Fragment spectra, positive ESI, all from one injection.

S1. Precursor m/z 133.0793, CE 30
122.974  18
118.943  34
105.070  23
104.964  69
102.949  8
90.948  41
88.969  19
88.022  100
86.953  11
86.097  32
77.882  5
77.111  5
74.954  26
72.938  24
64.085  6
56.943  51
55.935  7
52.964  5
Tentative composition C5H13N2S+. Much of the strong signal is not assigned to this ion. tR 279 s.

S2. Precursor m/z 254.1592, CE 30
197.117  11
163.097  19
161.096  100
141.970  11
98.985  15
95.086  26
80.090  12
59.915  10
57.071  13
Losses from the precursor: C3H9NO2 to 163.097. Fragments with one fitting formula: 163.097 C7H15O4+, 95.086 C7H11+. tR 275 s.

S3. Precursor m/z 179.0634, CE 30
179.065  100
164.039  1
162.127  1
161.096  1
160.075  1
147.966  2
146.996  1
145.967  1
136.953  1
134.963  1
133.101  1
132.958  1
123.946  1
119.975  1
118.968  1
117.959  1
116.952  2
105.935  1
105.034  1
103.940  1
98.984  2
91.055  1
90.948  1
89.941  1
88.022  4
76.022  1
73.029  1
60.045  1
Reads as inorganic or metal-containing ion. This scan alone may not settle the call. tR 270 s.

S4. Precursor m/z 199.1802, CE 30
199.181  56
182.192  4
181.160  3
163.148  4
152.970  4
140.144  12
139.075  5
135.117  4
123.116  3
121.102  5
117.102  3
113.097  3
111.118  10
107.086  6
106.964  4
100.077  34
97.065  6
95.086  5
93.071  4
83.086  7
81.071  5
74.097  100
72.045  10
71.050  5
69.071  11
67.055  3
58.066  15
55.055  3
Tentative composition C11H23N2O+. tR 271 s.
Assigned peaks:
  58.066 C3H8N+
  69.071 C5H9+
  71.050 C4H7O+
  72.045 C3H6NO+
  74.097 C4H12N+
  81.071 C6H9+
  83.086 C6H11+
  93.071 C7H9+
  95.086 C7H11+
  97.065 C6H9O+
  100.077 C5H10NO+ (loss of C6H13N)
  107.086 C8H11+ (loss of C3H12N2O)
  111.118 C8H15+ (loss of C3H8N2O)
  121.102 C9H13+ (loss of C2H10N2O)
  140.144 C9H18N+ (loss of C2H5NO)
  199.181 C11H23N2O+ precursor

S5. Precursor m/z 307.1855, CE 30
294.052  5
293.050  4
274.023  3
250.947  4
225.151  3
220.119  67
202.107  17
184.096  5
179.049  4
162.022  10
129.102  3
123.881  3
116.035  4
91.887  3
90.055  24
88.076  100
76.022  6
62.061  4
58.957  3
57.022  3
Fragments with one fitting formula: 90.055 C3H8NO2+, 88.076 C4H10NO+. Tentative formulas, best first: C13H27N2O6+ (score 0.48, explains 47%). tR 271 s.

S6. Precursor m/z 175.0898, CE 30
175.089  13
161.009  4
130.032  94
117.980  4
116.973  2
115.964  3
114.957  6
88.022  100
Ion C7H15N2OS+, likely [M+H]+ of C7H14N2OS; structure open. tR 269 s.
Assigned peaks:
  88.022 C3H6NS+ (loss of C4H9NO)
  130.032 C5H8NOS+ (loss of C2H7N)
  175.089 C7H15N2OS+ precursor
Ranked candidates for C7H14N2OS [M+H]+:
  N,N-dimethylmorpholine-4-carbothioamide, CN(C)C(=S)N1CCOCC1 (37%)
  none of these (63%)

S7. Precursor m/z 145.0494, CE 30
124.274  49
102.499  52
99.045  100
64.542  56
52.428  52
The ion is C6H9O4+. This scan alone may not settle the call. Much of the strong signal is not assigned to this ion. tR 272 s.

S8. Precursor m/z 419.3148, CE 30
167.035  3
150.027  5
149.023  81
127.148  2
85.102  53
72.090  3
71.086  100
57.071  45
Fragments with one fitting formula: 85.102 C6H13+, 71.086 C5H11+. tR 274 s.

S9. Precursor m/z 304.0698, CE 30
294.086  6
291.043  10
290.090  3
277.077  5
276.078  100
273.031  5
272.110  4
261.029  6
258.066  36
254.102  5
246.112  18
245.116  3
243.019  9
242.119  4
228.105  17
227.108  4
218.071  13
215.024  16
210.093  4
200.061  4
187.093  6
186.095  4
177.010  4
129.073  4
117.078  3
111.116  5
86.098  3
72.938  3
Losses from the precursor: CO to 276.078, CH2O2 to 258.066, C3H2O3 to 218.071. Tentative formulas, best first: C8H20NO7P2+ (score 0.08, explains 45%). tR 272 s.

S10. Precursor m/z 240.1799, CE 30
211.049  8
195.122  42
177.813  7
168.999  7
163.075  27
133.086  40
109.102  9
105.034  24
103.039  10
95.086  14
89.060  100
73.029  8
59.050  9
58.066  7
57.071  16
Ion C10H26NO5+, likely [M+NH4]+ of C10H22O5; structure open. Class: Organooxygen compounds. tR 278 s.
Assigned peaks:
  57.071 C4H9+
  59.050 C3H7O+
  73.029 C3H5O2+
  89.060 C4H9O2+
  95.086 C7H11+
  103.039 C4H7O3+
  109.102 C8H13+
Ranked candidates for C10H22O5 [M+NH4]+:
  3,6,9,12-Tetraoxatetradecan-1-ol, CCOCCOCCOCCOCCO (16%)
  none of these (84%)

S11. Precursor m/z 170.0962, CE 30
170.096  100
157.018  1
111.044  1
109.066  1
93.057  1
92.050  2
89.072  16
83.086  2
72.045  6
The ion is C12H12N+. tR 274 s.

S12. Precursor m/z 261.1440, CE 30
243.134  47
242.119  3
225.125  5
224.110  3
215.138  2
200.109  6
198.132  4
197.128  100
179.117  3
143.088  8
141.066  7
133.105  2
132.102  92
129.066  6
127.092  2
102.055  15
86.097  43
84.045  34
Ion C11H21N2O5+, likely [M+H]+ of C11H20N2O5; structure open. Class: Carboxylic acids and derivatives. tR 274 s.
Assigned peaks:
  84.045 C4H6NO+
  86.097 C5H12N+
  102.055 C4H8NO2+
  129.066 C5H9N2O2+
  132.102 C6H14NO2+
  141.066 C6H9N2O2+
  225.125 C11H17N2O3+ (loss of 2 H2O)
Ranked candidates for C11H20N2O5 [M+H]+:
  Glu-Leu, CC(C)CC(NC(=O)C(N)CCC(=O)O)C(=O)O (50%)
  glutamylisoleucine, CCC(C)C(NC(=O)C(N)CCC(=O)O)C(=O)O (4%)
  none of these (46%)

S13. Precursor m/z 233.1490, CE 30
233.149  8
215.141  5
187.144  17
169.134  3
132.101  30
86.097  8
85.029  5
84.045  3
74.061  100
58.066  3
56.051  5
Ion C10H21N2O4+, likely [M+H]+ of C10H20N2O4; structure open. Class: Carboxylic acids and derivatives. tR 271 s.
Assigned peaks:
  56.051 C3H6N+
  74.061 C3H8NO+
  85.029 C4H5O2+
  86.097 C5H12N+
  132.101 C6H14NO2+
  233.149 C10H21N2O4+ precursor
Ranked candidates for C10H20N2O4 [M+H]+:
  Threonylleucine, CC(C)CC(NC(=O)C(N)C(C)O)C(=O)O (30%)
  Thr-Ile, CCC(C)C(NC(=O)C(N)C(C)O)C(=O)O (10%)
  none of these (60%)

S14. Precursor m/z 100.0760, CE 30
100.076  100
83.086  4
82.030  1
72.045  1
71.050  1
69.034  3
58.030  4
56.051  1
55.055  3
Tentative composition C5H10NO+. tR 271 s.
Assigned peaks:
  55.055 C4H7+ (loss of CH3NO)
  56.051 C3H6N+ (loss of C2H4O)
  58.030 C2H4NO+ (loss of C3H6)
  69.034 C4H5O+ (loss of CH5N)
  71.050 C4H7O+ (loss of CH3N)
  72.045 C3H6NO+ (loss of C2H4)
  100.076 C5H10NO+ precursor

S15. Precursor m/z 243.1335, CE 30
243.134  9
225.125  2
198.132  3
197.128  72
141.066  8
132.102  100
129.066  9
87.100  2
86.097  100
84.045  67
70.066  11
Ion C11H19N2O4+, likely [M+H]+ of C11H18N2O4; structure open. Class: Carboxylic acids and derivatives. tR 277 s.
Assigned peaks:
  70.066 C4H8N+
  84.045 C4H6NO+
  86.097 C5H12N+
  129.066 C5H9N2O2+
  132.102 C6H14NO2+
  141.066 C6H9N2O2+
  243.134 C11H19N2O4+ precursor
Ranked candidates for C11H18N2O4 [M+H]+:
  3-(5-butan-2-yl-3,6-dioxopiperazin-2-yl)propanoic acid, CCC(C)C1NC(=O)C(CCC(=O)O)NC1=O (4%)
  PyroglutamylIsoleucine, CCC(C)C(NC(=O)C1CCC(=O)N1)C(=O)O (4%)
  Pyroglutamylleucine, CC(C)CC(NC(=O)C1CCC(=O)N1)C(=O)O (4%)
  none of these (88%)

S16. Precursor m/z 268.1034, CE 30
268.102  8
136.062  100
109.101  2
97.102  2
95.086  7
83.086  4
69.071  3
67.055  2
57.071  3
[M+H]+ of C10H13N5O4; probably Adenosine, Nc1ncnc2c1ncn2C1OC(CO)C(O)C1O or a near isomer. tR 275 s.
Assigned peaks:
  83.086 C6H11+
  95.086 C7H11+
  136.062 C5H6N5+
  268.102 C10H14N5O4+ precursor
Ranked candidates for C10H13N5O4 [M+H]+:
  Adenosine, Nc1ncnc2c1ncn2C1OC(CO)C(O)C1O (40%)
  none of these (60%)

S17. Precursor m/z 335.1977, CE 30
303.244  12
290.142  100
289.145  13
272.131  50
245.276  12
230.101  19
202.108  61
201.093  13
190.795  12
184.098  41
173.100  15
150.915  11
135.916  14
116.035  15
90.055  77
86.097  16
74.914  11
Losses from the precursor: C2H7N to 290.142. Fragments with one fitting formula: 90.055 C3H8NO2+, 86.097 C5H12N+. Possible markers: 86.097 (leucine or isoleucine immonium). tR 272 s.

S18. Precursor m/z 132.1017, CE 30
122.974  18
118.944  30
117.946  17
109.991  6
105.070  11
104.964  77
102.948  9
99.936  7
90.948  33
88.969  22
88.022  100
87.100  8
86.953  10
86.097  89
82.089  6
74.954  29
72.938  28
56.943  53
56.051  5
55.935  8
The ion is C6H14NO2+. Much of the strong signal is not assigned to this ion. tR 278 s.

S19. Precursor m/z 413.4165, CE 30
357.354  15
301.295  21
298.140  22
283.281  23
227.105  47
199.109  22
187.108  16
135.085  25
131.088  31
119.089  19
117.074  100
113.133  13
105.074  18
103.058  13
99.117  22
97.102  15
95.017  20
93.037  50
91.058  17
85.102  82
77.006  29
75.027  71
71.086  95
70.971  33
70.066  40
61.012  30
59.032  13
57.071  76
Fragments with one fitting formula: 113.133 C8H17+, 99.117 C7H15+, 97.102 C7H13+, 85.102 C6H13+, 71.086 C5H11+. tR 276 s.

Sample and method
Sample origin: Homo sapiens
Acquired on: Agilent 6545 QTOF
This injection: strain: MDA-MB-231; material: breast cancer cells; genotype: control (empty vector); extract: 80% methanol; chromatography: Reversed phase; Agilent InfityLab Poroshell 120 SB-C18 (100 x 2.1mm, 2.7um)
Data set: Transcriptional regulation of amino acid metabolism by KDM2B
